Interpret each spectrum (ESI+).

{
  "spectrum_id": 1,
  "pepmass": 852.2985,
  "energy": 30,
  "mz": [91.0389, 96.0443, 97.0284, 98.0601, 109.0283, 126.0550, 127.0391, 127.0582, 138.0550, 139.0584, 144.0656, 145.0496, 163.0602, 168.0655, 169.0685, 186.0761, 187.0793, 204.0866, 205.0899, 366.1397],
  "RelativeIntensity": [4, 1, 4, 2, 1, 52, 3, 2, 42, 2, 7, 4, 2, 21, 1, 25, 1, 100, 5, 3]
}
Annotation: Tentatively 3-Man4GlcNAc, CC(=O)NC1C(O)OC(CO)C(OC2OC(CO)C(O)C(OC3OC(CO)C(O)C(O)C3OC3OC(CO)C(O)C(O)C3OC3OC(CO)C(O)C(O)C3O)C2O)C1O or a related isomer (C32H55NO26, [M+H-H2O]+). Likely class: Organooxygen compounds. The spectrum may be mixed. tR 22 s.
Fragment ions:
126.0550 C6H8NO2+
138.0550 C7H8NO2+
144.0656 C6H10NO3+
168.0655 C8H10NO3+
186.0761 C8H12NO4+
204.0866 C8H14NO5+

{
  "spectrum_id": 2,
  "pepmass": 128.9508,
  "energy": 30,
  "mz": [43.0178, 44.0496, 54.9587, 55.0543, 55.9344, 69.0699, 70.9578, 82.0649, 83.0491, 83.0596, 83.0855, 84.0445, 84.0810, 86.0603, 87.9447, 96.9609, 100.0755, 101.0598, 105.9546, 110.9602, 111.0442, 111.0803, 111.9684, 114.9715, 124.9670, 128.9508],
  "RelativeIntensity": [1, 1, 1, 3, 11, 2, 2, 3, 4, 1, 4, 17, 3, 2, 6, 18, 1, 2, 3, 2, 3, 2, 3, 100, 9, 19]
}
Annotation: Probably not a sample metabolite as such: iron adduct ion, FeC2H3NO2+. tR 16 s.

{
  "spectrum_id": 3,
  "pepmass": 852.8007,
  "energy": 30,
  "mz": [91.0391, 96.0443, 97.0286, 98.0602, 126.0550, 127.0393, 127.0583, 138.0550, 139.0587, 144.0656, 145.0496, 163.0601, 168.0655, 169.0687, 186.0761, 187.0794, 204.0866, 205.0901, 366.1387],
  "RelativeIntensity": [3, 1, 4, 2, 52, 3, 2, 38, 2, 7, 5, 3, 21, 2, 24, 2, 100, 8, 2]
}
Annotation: By mass alone: 168.0655 C8H10NO3+, 144.0656 C6H10NO3+, 138.0550 C7H8NO2+, 126.0550 C6H8NO2+. No confident formula. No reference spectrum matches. The spectrum may be mixed. tR 23 s.

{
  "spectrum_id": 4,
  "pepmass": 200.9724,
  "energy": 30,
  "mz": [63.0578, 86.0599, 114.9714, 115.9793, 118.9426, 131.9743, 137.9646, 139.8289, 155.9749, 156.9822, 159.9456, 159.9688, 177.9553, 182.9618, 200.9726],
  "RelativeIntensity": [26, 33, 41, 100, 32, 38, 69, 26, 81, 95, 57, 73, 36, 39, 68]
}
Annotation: Reads as inorganic or metal-containing ion. The spectrum may be mixed. tR 6 s.

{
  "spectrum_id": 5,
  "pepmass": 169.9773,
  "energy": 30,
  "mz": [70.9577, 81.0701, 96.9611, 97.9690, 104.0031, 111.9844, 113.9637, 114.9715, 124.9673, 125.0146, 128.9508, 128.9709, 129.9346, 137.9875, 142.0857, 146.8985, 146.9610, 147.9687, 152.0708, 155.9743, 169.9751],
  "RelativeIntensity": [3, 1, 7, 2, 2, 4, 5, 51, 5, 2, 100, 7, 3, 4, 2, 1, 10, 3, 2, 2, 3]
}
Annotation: Reads as inorganic or metal-containing ion. tR 16 s.

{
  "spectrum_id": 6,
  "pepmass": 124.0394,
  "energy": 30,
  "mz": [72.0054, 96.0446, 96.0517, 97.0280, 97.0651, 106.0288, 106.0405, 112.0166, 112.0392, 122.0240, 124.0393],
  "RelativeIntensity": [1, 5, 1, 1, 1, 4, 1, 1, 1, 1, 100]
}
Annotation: [M+H]+ of C6H5NO2; best candidate, uncertain: Picolinic acid, O=C(O)c1ccccn1. tR 16 s.
Fragment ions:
96.0446 C5H6NO+ (loss of CO)
97.0280 C5H5O2+ (loss of HCN)
106.0288 C6H4NO+ (loss of H2O)
124.0393 C6H6NO2+ (precursor)
Candidates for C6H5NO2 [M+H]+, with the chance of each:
0.52 Picolinic acid, O=C(O)c1ccccn1
0.48 none of these

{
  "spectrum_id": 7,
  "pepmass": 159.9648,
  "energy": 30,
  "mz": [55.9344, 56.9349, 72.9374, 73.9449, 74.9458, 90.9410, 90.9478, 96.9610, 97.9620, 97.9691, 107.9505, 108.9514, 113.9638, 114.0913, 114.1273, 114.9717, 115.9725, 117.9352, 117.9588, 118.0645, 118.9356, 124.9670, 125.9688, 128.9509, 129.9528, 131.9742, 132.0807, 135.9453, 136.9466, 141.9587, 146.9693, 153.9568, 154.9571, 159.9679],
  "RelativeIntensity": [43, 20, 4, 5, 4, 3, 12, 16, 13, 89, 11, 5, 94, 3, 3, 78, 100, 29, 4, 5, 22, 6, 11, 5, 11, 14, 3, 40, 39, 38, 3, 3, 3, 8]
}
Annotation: Reads as inorganic or metal-containing ion. The spectrum may be mixed. tR 21 s.

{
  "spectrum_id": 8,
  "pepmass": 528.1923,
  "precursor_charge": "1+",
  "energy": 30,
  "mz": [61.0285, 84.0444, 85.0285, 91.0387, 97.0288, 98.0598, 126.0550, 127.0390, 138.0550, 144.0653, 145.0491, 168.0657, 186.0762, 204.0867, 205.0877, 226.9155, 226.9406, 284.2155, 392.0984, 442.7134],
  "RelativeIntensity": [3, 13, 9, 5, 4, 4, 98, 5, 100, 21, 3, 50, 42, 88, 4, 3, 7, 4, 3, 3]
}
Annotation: Tentatively beta-Galp-(1->4)-Glcp-(1->3)-GalpNAc, CC(=O)NC1C(O)OC(CO)C(O)C1OC1OC(CO)C(OC2OC(CO)C(O)C(O)C2O)C(O)C1O or a related isomer (C20H35NO16, [M+H-H2O]+). Likely class: Organooxygen compounds. tR 22 s.
Fragment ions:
84.0444 C4H6NO+
85.0285 C4H5O2+
91.0387 C3H7O3+
98.0598 C5H8NO+
126.0550 C6H8NO2+
127.0390 C6H7O3+
138.0550 C7H8NO2+
144.0653 C6H10NO3+
168.0657 C8H10NO3+
186.0762 C8H12NO4+
204.0867 C8H14NO5+

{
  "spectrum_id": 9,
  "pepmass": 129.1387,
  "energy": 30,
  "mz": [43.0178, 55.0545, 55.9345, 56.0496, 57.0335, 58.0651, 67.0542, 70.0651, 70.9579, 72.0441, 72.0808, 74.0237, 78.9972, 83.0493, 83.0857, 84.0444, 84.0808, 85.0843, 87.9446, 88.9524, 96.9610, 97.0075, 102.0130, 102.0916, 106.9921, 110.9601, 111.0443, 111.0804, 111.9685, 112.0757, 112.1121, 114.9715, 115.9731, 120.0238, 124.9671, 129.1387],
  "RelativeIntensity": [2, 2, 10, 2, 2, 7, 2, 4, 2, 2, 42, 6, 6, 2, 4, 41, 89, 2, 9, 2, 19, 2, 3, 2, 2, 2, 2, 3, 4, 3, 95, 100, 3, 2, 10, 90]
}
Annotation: Ion formula C7H17N2+; adduct and structure open. Possibly formed in the source. The spectrum may be mixed. tR 29 s.
Fragment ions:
58.0651 C3H8N+ (loss of C4H9N)
72.0808 C4H10N+ (loss of C3H7N)
83.0857 C6H11+ (loss of CH6N2)
84.0808 C5H10N+ (loss of C2H7N)
112.1121 C7H14N+ (loss of NH3)
129.1387 C7H17N2+ (precursor)

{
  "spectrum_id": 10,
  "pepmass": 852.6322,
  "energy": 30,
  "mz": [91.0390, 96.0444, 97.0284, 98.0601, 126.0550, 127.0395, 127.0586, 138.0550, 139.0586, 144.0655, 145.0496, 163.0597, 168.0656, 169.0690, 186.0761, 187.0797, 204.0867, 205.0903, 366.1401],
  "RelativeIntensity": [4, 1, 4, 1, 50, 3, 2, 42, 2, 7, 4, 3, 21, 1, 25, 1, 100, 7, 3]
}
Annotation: By mass alone: 168.0656 C8H10NO3+, 144.0655 C6H10NO3+, 138.0550 C7H8NO2+, 126.0550 C6H8NO2+. No confident formula. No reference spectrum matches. The spectrum may be mixed. tR 23 s.

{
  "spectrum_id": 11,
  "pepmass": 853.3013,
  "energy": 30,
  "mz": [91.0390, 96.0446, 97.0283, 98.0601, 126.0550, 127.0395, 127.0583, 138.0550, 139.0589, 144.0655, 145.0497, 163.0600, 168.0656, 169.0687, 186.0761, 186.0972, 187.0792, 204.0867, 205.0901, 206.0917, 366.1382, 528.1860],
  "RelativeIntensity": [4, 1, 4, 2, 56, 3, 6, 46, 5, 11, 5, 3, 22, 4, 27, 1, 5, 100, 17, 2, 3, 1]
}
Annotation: Tentatively 3-Man4GlcNAc, CC(=O)NC1C(O)OC(CO)C(OC2OC(CO)C(O)C(OC3OC(CO)C(O)C(O)C3OC3OC(CO)C(O)C(O)C3OC3OC(CO)C(O)C(O)C3O)C2O)C1O or a related isomer (C32H55NO26, [M+H-H2O]+). Likely class: Organooxygen compounds. The selected precursor is its M+1 isotope peak. The spectrum may be mixed. tR 22 s.

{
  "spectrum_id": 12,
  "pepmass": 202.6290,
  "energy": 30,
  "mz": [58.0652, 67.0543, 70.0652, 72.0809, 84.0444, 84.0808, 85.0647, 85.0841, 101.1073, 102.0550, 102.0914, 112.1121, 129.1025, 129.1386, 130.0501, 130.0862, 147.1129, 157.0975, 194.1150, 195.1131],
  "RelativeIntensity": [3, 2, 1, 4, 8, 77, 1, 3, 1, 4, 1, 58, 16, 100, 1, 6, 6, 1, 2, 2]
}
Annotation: No confident formula. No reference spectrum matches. The spectrum may be mixed. tR 29 s.

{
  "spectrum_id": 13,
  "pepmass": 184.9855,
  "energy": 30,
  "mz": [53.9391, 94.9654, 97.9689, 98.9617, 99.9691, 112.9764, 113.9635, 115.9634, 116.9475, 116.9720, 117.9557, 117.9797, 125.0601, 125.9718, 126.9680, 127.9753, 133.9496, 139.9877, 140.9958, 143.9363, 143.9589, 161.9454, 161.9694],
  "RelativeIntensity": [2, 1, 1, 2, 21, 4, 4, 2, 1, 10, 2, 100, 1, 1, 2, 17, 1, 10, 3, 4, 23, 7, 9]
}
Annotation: Reads as inorganic or metal-containing ion. tR 14 s.

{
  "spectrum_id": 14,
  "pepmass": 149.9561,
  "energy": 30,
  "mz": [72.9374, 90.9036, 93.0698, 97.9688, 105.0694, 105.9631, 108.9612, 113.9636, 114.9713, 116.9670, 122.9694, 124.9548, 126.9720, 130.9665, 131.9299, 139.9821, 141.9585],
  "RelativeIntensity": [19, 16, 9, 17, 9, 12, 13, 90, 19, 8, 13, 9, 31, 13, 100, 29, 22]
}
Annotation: Reads as inorganic or metal-containing ion. tR 18 s.

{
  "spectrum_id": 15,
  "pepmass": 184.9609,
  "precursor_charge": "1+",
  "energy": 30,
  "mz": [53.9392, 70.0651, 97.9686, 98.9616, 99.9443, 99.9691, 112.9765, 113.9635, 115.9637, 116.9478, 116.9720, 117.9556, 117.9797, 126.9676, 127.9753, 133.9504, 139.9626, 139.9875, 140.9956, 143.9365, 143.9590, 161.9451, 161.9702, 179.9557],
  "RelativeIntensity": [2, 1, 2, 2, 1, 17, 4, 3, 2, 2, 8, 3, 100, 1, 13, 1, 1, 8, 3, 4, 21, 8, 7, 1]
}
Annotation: Reads as inorganic or metal-containing ion. The spectrum may be mixed. tR 19 s.

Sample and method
Organism: Lacticaseibacillus casei
Instrument: Thermo Orbitrap Exploris 120
Material: bacterial cells
Dose: 1.5 mM
Time: 2 hours
Genotype: wild type
Method: positive ion mode, reversed phase
Medium: MRS
Treatment: hydrogen peroxide oxidative stress
Study: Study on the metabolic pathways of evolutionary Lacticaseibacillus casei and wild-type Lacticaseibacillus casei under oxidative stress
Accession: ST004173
